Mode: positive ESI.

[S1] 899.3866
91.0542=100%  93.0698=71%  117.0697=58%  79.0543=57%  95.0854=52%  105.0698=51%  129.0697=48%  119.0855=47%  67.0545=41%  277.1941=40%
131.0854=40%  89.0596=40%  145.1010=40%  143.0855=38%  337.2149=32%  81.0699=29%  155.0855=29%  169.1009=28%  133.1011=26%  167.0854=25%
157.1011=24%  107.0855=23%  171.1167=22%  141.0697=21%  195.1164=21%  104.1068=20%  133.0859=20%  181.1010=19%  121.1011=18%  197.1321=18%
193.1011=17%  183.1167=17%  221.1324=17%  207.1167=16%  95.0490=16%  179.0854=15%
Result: Low-mass fragments fit 171.1167 C13H15+, 169.1009 C13H13+, 157.1011 C12H13+, 155.0855 C12H11+, 145.1010 C11H13+, 143.0855 C11H11+, 141.0697 C11H9+, 131.0854 C10H11+, 129.0697 C10H9+, 121.1011 C9H13+, 119.0855 C9H11+, 117.0697 C9H9+, 107.0855 C8H11+, 105.0698 C8H9+, 104.1068 C5H14NO+, 95.0854 C7H11+, 95.0490 C6H7O+, 93.0698 C7H9+, 91.0542 C7H7+, 89.0596 C4H9O2+, 81.0699 C6H9+, 79.0543 C6H7+, 67.0545 C5H7+. Retention time: 361 s.

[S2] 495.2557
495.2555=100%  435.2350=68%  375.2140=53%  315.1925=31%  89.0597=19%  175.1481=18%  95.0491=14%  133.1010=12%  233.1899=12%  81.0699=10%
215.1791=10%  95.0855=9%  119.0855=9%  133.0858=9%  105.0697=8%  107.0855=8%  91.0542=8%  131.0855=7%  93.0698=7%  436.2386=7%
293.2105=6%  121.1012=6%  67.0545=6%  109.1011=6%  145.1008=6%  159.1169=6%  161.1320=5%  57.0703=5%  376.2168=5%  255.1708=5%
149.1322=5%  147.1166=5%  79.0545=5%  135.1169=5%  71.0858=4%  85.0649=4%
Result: Ion C24H40NaO9+, likely [M+Na]+ of C24H40O9; structure open. Retention time: 361 s.
Peak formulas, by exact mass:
  495.2555 C24H40NaO9+ (precursor)
  435.2350 C22H36NaO7+ (C2H4O2 lost)
  375.2140 C20H32NaO5+
  315.1925 C18H28NaO3+
  293.2105 C18H29O3+
  255.1708 C16H24NaO+
  233.1899 C16H25O+
  215.1791 C16H23+
  175.1481 C13H19+
  161.1320 C12H17+
  159.1169 C12H15+
  149.1322 C11H17+
  147.1166 C11H15+
  145.1008 C11H13+
  135.1169 C10H15+
  131.0855 C10H11+
  121.1012 C9H13+
  119.0855 C9H11+
  109.1011 C8H13+
  107.0855 C8H11+
  105.0697 C8H9+
  95.0855 C7H11+
  95.0491 C6H7O+
  93.0698 C7H9+
  91.0542 C7H7+
  89.0597 C4H9O2+
  85.0649 C5H9O+
  81.0699 C6H9+
  79.0545 C6H7+
  71.0858 C5H11+
  67.0545 C5H7+
  57.0703 C4H9+

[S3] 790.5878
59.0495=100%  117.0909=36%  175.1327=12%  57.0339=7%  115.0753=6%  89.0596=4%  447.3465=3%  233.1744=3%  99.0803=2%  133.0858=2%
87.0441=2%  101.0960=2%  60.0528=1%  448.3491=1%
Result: [M+NH4]+ of C39H80O14, probably CC(O)COC(C)COC(C)COC(C)COC(C)COC(C)COC(C)COC(C)COC(C)COC(C)COC(C)COC(C)COC(C)CO. Likely class: Organooxygen compounds. Retention time: 361 s.
Chance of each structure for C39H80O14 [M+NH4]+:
  CC(O)COC(C)COC(C)COC(C)COC(C)COC(C)COC(C)COC(C)COC(C)COC(C)COC(C)COC(C)COC(C)CO 77%
  other 23%
Peak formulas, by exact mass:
  175.1327 C9H19O3+
  117.0909 C6H13O2+
  115.0753 C6H11O2+
  59.0495 C3H7O+
  57.0339 C3H5O+

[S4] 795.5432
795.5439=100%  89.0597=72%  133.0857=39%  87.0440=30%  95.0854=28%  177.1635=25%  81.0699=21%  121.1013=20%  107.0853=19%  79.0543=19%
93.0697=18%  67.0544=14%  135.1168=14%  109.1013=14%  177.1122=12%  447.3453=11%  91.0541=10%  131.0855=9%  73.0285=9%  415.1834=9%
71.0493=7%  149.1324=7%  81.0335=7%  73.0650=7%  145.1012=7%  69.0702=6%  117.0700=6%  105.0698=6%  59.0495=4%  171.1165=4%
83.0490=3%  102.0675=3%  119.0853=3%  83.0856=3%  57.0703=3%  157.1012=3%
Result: [M+Na]+ of C39H80O14, probably CC(O)COC(C)COC(C)COC(C)COC(C)COC(C)COC(C)COC(C)COC(C)COC(C)COC(C)COC(C)COC(C)CO. Likely class: Organooxygen compounds. Another ion of the same compound would help confirm this. Retention time: 361 s.
Peak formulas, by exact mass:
  795.5439 C39H80NaO14+ (precursor)
  177.1635 C13H21+
  177.1122 C8H17O4+
  171.1165 C13H15+
  157.1012 C12H13+
  149.1324 C11H17+
  145.1012 C11H13+
  135.1168 C10H15+
  131.0855 C10H11+
  121.1013 C9H13+
  119.0853 C9H11+
  117.0700 C9H9+
  109.1013 C8H13+
  107.0853 C8H11+
  105.0698 C8H9+
  95.0854 C7H11+
  93.0697 C7H9+
  91.0541 C7H7+
  89.0597 C4H9O2+
  87.0440 C4H7O2+
  83.0856 C6H11+
  83.0490 C5H7O+
  81.0699 C6H9+
  81.0335 C5H5O+
  79.0543 C6H7+
  73.0650 C4H9O+
  73.0285 C3H5O2+
  71.0493 C4H7O+
  69.0702 C5H9+
  67.0544 C5H7+
  59.0495 C3H7O+
  57.0703 C4H9+

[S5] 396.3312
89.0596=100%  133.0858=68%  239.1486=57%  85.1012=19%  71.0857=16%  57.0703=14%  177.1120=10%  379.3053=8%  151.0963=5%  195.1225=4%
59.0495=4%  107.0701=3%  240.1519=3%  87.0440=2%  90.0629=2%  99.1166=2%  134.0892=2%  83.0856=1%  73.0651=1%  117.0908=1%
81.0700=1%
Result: [M+NH4]+ of C20H42O6; a weak lead is 2-[2-[2-[2-(2-decoxyethoxy)ethoxy]ethoxy]ethoxy]ethanol, CCCCCCCCCCOCCOCCOCCOCCOCCO or something close to it. Likely class: Organooxygen compounds. Retention time: 362 s.
Chance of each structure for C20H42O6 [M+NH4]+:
  2-[2-[2-[2-(2-decoxyethoxy)ethoxy]ethoxy]ethoxy]ethanol, CCCCCCCCCCOCCOCCOCCOCCOCCO 52%
  CCCCC(C)CCCCOCCOCCOCCOCCOCCO 6%
  CCCCCCC(C)CCOCCOCCOCCOCCOCCO 5%
  CC(C)CCCCCCCOCCOCCOCCOCCOCCO 4%
  CCCCCC(C)CCCOCCOCCOCCOCCOCCO 4%
  other 29%
Peak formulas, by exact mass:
  379.3053 C20H43O6+ (NH3 lost)
  239.1486 C10H23O6+
  195.1225 C8H19O5+
  177.1120 C8H17O4+
  151.0963 C6H15O4+
  89.0596 C4H9O2+
  85.1012 C6H13+
  71.0857 C5H11+
  57.0703 C4H9+

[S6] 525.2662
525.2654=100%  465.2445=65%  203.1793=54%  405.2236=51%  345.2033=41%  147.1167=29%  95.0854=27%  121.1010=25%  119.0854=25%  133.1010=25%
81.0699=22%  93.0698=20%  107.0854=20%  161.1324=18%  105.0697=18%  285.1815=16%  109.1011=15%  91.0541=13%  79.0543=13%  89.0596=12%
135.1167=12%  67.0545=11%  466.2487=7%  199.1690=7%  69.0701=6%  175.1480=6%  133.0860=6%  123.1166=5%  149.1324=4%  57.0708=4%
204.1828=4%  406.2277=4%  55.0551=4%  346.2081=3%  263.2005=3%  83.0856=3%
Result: Tentative formulas, best first: C22H41N2O12+ (score 0.16, explains 100%). Precursor loses C2H4O2 to 465.2445, C6H12O6 to 345.2033. Low-mass fragments fit 161.1324 C12H17+, 149.1324 C11H17+, 147.1167 C11H15+, 135.1167 C10H15+, 123.1166 C9H15+, 121.1010 C9H13+, 119.0854 C9H11+, 109.1011 C8H13+, 107.0854 C8H11+, 105.0697 C8H9+, 95.0854 C7H11+, 93.0698 C7H9+, 91.0541 C7H7+, 89.0596 C4H9O2+, 81.0699 C6H9+, 79.0543 C6H7+, 69.0701 C5H9+, 67.0545 C5H7+. Retention time: 362 s.

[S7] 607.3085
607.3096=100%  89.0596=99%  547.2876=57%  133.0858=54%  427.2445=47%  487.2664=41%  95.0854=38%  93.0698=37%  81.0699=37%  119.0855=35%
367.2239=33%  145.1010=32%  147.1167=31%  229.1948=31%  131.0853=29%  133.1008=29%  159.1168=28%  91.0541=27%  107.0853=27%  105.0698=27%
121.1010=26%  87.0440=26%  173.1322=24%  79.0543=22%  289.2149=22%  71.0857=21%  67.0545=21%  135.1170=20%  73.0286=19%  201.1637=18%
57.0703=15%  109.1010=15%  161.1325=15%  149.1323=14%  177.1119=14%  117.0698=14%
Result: Ion C30H48NaO11+, likely [M+Na]+ of C30H48O11; structure open. Another ion of the same compound would help confirm this. Retention time: 363 s.
Peak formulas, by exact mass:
  607.3096 C30H48NaO11+ (precursor)
  547.2876 C28H44NaO9+ (C2H4O2 lost)
  427.2445 C24H36NaO5+
  367.2239 C22H32NaO3+
  229.1948 C17H25+
  201.1637 C15H21+
  177.1119 C8H17O4+
  173.1322 C13H17+
  161.1325 C12H17+
  159.1168 C12H15+
  149.1323 C11H17+
  147.1167 C11H15+
  145.1010 C11H13+
  135.1170 C10H15+
  131.0853 C10H11+
  121.1010 C9H13+
  119.0855 C9H11+
  117.0698 C9H9+
  109.1010 C8H13+
  107.0853 C8H11+
  105.0698 C8H9+
  95.0854 C7H11+
  93.0698 C7H9+
  91.0541 C7H7+
  89.0596 C4H9O2+
  87.0440 C4H7O2+
  81.0699 C6H9+
  79.0543 C6H7+
  73.0286 C3H5O2+
  71.0857 C5H11+
  67.0545 C5H7+
  57.0703 C4H9+

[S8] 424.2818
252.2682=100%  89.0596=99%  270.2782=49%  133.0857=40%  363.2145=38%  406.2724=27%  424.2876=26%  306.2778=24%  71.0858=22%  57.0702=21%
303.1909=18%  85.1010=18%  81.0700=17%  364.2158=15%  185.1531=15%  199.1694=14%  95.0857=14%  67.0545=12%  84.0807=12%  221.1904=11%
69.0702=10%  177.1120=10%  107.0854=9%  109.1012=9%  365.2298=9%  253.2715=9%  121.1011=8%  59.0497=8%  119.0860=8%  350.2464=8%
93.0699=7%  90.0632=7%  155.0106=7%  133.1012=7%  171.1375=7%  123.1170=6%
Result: A weak lead: LPE O-15:1, C20H42NO6P, [M+H]+. Retention time: 363 s.
Peak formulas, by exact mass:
  406.2724 C20H41NO5P+ (H2O lost)
  350.2464 C17H37NO4P+ (C3H6O2 lost)
  270.2782 C17H36NO+
  252.2682 C17H34N+
  221.1904 C15H25O+
  199.1694 C12H23O2+
  185.1531 C11H21O2+
  171.1375 C10H19O2+
  155.0106 C3H8O5P+
  123.1170 C9H15+
  121.1011 C9H13+
  119.0860 C9H11+
  109.1012 C8H13+
  107.0854 C8H11+
  95.0857 C7H11+
  93.0699 C7H9+
  89.0596 C4H9O2+
  85.1010 C6H13+
  84.0807 C5H10N+
  81.0700 C6H9+
  71.0858 C5H11+
  69.0702 C5H9+
  67.0545 C5H7+
  59.0497 C3H7O+
  57.0702 C4H9+

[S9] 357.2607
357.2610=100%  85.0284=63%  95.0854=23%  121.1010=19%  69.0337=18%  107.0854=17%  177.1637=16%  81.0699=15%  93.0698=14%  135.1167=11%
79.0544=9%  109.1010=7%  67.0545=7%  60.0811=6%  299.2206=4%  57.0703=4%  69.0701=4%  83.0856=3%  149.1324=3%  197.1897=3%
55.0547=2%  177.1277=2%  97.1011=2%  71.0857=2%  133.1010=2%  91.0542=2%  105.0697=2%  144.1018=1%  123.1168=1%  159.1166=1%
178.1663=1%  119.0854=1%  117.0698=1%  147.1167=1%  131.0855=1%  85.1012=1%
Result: [M+Na]+ of C18H38O5; a weak lead is 2-[2-[2-(2-decoxyethoxy)ethoxy]ethoxy]ethanol, CCCCCCCCCCOCCOCCOCCOCCO or something close to it. Likely class: Organooxygen compounds. Another ion of the same compound would help confirm this. Retention time: 363 s.
Peak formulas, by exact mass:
  357.2610 C18H38NaO5+ (precursor)
  197.1897 C13H25O+
  177.1637 C13H21+
  149.1324 C11H17+
  135.1167 C10H15+
  121.1010 C9H13+
  109.1010 C8H13+
  107.0854 C8H11+
  95.0854 C7H11+
  93.0698 C7H9+
  85.0284 C4H5O2+
  83.0856 C6H11+
  81.0699 C6H9+
  79.0544 C6H7+
  69.0701 C5H9+
  69.0337 C4H5O+
  67.0545 C5H7+
  57.0703 C4H9+

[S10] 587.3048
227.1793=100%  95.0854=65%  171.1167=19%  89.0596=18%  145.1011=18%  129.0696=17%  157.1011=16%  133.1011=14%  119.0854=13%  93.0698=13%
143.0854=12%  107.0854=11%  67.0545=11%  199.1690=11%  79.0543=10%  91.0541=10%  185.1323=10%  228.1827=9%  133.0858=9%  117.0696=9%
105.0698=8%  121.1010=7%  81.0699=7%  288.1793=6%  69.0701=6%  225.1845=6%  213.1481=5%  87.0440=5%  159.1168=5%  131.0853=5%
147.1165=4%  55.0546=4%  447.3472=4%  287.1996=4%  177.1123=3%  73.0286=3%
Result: Ion formula probably C29H47O12+. Retention time: 363 s.
Peak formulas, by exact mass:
  287.1996 C19H27O2+
  227.1793 C17H23+
  225.1845 C14H25O2+
  213.1481 C12H21O3+
  199.1690 C12H23O2+
  185.1323 C14H17+
  171.1167 C13H15+
  159.1168 C12H15+
  157.1011 C12H13+
  147.1165 C11H15+
  145.1011 C11H13+
  143.0854 C11H11+
  131.0853 C10H11+
  129.0696 C10H9+
  121.1010 C9H13+
  119.0854 C9H11+
  117.0696 C9H9+
  107.0854 C8H11+
  105.0698 C8H9+
  95.0854 C7H11+
  93.0698 C7H9+
  91.0541 C7H7+
  89.0596 C4H9O2+
  87.0440 C4H7O2+
  81.0699 C6H9+
  79.0543 C6H7+
  69.0701 C5H9+
  67.0545 C5H7+
  55.0546 C4H7+

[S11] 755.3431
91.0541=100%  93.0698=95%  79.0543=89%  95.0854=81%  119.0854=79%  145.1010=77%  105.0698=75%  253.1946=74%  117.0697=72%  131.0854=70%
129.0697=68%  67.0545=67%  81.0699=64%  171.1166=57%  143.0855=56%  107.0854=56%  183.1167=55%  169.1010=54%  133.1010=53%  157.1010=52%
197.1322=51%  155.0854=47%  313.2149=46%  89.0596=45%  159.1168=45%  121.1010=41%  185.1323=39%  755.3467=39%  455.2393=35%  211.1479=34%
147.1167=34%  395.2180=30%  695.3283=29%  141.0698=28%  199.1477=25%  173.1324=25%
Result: Tentative formulas, best first: C32H55N2O18+ (score 0.47, explains 100%); C44H51O11+ (score 0.14, explains 100%). Low-mass fragments fit 173.1324 C13H17+, 171.1166 C13H15+, 169.1010 C13H13+, 159.1168 C12H15+, 157.1010 C12H13+, 155.0854 C12H11+, 147.1167 C11H15+, 145.1010 C11H13+, 143.0855 C11H11+, 141.0698 C11H9+, 131.0854 C10H11+, 129.0697 C10H9+, 121.1010 C9H13+, 119.0854 C9H11+, 117.0697 C9H9+, 107.0854 C8H11+, 105.0698 C8H9+, 95.0854 C7H11+, 93.0698 C7H9+, 91.0541 C7H7+, 89.0596 C4H9O2+, 81.0699 C6H9+, 79.0543 C6H7+, 67.0545 C5H7+. Retention time: 364 s.

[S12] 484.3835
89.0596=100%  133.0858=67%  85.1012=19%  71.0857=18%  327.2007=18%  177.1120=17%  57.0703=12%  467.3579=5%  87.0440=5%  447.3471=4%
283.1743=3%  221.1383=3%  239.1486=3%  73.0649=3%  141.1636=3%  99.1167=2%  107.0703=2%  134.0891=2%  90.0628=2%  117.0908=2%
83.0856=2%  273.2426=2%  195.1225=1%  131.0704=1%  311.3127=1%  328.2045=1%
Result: [M+NH4]+ of C24H50O8; a weak lead is CCCCCCCCCCOCCOCCOCCOCCOCCOCCOCCO or something close to it. Likely class: Organooxygen compounds. Retention time: 364 s.
Chance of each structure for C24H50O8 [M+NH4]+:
  CCCCCCCCCCOCCOCCOCCOCCOCCOCCOCCO 67%
  other 33%
Peak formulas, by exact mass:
  467.3579 C24H51O8+ (NH3 lost)
  327.2007 C14H31O8+
  177.1120 C8H17O4+
  89.0596 C4H9O2+
  87.0440 C4H7O2+
  85.1012 C6H13+
  71.0857 C5H11+
  57.0703 C4H9+

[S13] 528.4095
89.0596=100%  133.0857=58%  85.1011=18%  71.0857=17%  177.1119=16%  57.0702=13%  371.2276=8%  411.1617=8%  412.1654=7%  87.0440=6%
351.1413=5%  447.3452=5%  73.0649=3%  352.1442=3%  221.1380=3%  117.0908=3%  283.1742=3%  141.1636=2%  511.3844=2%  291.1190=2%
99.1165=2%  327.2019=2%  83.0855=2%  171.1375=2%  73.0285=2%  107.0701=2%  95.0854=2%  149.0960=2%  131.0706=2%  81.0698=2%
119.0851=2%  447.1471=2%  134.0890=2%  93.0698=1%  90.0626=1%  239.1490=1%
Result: [M+NH4]+ of C26H54O9; a weak lead is CCCCCCCCCCOCCOCCOCCOCCOCCOCCOCCOCCO or something close to it. Likely class: Organooxygen compounds. Retention time: 364 s.
Chance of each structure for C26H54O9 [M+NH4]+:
  CCCCCCCCCCOCCOCCOCCOCCOCCOCCOCCOCCO 69%
  other 31%
Peak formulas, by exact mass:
  371.2276 C16H35O9+
  177.1119 C8H17O4+
  89.0596 C4H9O2+
  87.0440 C4H7O2+
  85.1011 C6H13+
  71.0857 C5H11+
  57.0702 C4H9+

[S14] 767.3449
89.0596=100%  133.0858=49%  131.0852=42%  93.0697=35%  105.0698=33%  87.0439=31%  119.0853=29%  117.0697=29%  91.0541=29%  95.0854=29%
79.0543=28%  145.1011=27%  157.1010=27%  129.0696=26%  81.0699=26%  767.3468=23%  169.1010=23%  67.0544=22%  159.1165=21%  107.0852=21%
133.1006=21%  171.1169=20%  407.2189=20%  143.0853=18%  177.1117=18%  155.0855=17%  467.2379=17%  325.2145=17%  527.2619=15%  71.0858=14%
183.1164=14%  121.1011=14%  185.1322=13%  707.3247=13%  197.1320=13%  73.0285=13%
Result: Ion formula probably C36H56NaO16+. Another ion of the same compound would help confirm this. Retention time: 365 s.
Peak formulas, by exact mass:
  767.3468 C36H56NaO16+ (precursor)
  707.3247 C34H52NaO14+ (C2H4O2 lost)
  527.2619 C28H40NaO8+
  467.2379 C26H36NaO6+
  407.2189 C24H32NaO4+
  197.1320 C15H17+
  185.1322 C14H17+
  183.1164 C14H15+
  177.1117 C8H17O4+
  171.1169 C13H15+
  169.1010 C13H13+
  159.1165 C12H15+
  157.1010 C12H13+
  155.0855 C12H11+
  145.1011 C11H13+
  143.0853 C11H11+
  131.0852 C10H11+
  129.0696 C10H9+
  121.1011 C9H13+
  119.0853 C9H11+
  117.0697 C9H9+
  107.0852 C8H11+
  105.0698 C8H9+
  95.0854 C7H11+
  93.0697 C7H9+
  91.0541 C7H7+
  89.0596 C4H9O2+
  87.0439 C4H7O2+
  81.0699 C6H9+
  79.0543 C6H7+
  73.0285 C3H5O2+
  71.0858 C5H11+
  67.0544 C5H7+

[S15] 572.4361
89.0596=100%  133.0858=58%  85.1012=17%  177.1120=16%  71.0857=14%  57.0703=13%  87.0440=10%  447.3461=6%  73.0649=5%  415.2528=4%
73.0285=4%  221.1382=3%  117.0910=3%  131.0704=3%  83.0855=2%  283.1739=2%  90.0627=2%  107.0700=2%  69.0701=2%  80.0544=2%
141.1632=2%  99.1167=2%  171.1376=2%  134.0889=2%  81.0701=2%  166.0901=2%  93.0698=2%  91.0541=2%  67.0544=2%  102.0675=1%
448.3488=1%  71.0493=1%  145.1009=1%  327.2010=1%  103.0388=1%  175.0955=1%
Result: [M+NH4]+ of C28H58O10; a weak lead is CCCCCCCCCCOCCOCCOCCOCCOCCOCCOCCOCCOCCO or something close to it. Likely class: Organooxygen compounds. Retention time: 365 s.
Chance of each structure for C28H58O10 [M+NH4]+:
  CCCCCCCCCCOCCOCCOCCOCCOCCOCCOCCOCCOCCO 53%
  CC(C)CCCCCCCOCCOCCOCCOCCOCCOCCOCCOCCOCCO 4%
  other 43%
Peak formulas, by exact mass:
  177.1120 C8H17O4+
  89.0596 C4H9O2+
  87.0440 C4H7O2+
  85.1012 C6H13+
  73.0649 C4H9O+
  71.0857 C5H11+
  57.0703 C4H9+

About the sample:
Source: Homo sapiens
Mass spectrometer: Q Exactive
Study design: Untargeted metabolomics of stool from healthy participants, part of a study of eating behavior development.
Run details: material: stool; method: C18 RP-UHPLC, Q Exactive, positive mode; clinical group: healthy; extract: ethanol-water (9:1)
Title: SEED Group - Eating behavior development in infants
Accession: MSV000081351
